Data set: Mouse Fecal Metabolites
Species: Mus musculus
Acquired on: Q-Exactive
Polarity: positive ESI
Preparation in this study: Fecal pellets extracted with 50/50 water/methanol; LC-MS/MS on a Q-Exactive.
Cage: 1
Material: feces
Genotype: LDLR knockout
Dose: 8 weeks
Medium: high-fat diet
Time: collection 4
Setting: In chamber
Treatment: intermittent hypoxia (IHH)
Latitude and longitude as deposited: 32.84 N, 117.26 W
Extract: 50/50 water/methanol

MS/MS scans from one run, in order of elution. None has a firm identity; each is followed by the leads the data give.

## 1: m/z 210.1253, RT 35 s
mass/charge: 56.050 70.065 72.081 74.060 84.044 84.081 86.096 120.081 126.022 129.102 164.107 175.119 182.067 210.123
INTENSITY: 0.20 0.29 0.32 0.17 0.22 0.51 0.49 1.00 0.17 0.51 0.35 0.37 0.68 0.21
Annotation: Small ions: 120.081 C8H10N+, 86.096 C5H12N+, 84.081 C5H10N+. Often a marker: 120.081 (phenylalanine immonium), 86.096 (leucine or isoleucine immonium), 84.081 (lysine or pipecolate immonium); isomers are possible. Formula: undetermined. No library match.

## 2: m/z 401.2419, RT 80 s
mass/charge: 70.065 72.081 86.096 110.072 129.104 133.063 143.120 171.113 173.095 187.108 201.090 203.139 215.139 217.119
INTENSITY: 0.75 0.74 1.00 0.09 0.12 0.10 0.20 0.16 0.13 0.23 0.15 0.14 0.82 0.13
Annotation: Likely formula C18H32N4O6 ([M+H]+, ion C18H33N4O6+). This scan alone may not settle the call. (p = 0.71)

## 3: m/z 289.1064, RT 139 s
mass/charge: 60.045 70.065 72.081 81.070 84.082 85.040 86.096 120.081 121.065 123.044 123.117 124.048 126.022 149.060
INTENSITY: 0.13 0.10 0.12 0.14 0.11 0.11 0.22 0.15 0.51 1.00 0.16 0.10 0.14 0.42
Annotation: Small ions: 123.117 C9H15+, 120.081 C8H10N+, 86.096 C5H12N+. Often a marker: 86.096 (leucine or isoleucine immonium); isomers are possible. Formula: undetermined. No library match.

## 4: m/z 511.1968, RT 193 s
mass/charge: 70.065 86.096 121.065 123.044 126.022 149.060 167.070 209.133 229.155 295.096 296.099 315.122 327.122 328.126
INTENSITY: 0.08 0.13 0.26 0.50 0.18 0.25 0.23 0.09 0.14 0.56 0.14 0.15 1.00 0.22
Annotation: Small ions: 86.096 C5H12N+, 70.065 C4H8N+. Formula: undetermined. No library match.

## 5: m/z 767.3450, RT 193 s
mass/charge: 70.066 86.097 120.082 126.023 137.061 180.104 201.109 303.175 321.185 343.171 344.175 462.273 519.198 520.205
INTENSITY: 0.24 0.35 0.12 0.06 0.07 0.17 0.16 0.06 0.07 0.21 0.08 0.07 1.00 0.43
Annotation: Small ions: 120.082 C8H10N+, 86.097 C5H12N+, 70.066 C4H8N+. Often a marker: 86.097 (leucine or isoleucine immonium), 70.066 (proline immonium); isomers are possible. Formula: undetermined. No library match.

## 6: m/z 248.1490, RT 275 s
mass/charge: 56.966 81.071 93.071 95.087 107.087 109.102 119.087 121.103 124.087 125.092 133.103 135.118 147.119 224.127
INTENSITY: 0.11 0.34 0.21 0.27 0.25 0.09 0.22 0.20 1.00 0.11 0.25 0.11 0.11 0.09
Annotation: Tentative composition C11H22NO5+. The call may need more than this one scan.
